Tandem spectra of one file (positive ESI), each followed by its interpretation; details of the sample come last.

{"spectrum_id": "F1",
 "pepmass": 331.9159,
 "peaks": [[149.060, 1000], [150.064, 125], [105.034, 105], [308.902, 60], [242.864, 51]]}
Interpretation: Candidate ion formulas, none certain: C9H7BrN3O2S2+, score 0.12. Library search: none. Elutes at 568 s.

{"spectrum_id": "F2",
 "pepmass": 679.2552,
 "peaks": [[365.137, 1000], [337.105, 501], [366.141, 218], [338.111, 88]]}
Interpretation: Candidate ion formulas, none certain: C28H43N2O17+, score 0.10. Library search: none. Elutes at 569 s.

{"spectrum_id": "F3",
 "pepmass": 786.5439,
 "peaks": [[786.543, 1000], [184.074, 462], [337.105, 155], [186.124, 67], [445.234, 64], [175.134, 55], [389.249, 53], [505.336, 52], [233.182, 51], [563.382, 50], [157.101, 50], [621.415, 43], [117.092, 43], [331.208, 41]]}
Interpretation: Ion formula probably C44H78NNaO7P+. This ion alone may not settle the call. Elutes at 580 s.
Peaks:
  m/z 117.092 C6H13O2+
  m/z 157.101 C12H13+
  m/z 175.134 C9H19O3+
  m/z 186.124 C11H17NNa+
  m/z 786.543 C44H78NNaO7P+ (precursor)

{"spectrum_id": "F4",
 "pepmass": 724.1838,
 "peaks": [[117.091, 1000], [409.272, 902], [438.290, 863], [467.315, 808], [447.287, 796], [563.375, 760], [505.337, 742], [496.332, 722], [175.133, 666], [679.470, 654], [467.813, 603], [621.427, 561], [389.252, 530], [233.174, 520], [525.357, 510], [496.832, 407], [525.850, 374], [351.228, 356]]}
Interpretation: Formula: undetermined. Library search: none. Elutes at 586 s.

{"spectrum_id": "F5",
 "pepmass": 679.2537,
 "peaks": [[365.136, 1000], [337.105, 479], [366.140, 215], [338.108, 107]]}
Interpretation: Candidate ion formulas, none certain: C40H39O10+, score 0.14. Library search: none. Elutes at 598 s.

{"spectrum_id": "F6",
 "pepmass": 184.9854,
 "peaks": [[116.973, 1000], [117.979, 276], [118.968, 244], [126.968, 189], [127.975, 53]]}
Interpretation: Reads as inorganic or metal-containing ion. Elutes at 619 s.

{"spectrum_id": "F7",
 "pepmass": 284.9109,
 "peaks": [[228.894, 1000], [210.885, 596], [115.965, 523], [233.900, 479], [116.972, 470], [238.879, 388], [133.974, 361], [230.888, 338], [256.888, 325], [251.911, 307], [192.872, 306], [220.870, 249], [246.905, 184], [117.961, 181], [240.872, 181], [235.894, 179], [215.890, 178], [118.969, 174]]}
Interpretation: Reads as inorganic or metal-containing ion. Elutes at 629 s.

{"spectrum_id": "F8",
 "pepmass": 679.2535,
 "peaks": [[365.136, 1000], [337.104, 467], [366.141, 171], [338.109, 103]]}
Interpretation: Candidate ion formulas, none certain: C40H39O10+, score 0.19. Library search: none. Elutes at 631 s.

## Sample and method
Species: Homo sapiens
Instrument: maXis
Preparation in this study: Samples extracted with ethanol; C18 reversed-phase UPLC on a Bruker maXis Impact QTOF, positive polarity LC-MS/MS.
Material: feces
Clinical group: healthy late preterm infant
Method: C18 RP-UPLC maXis Impact positive mode
MassIVE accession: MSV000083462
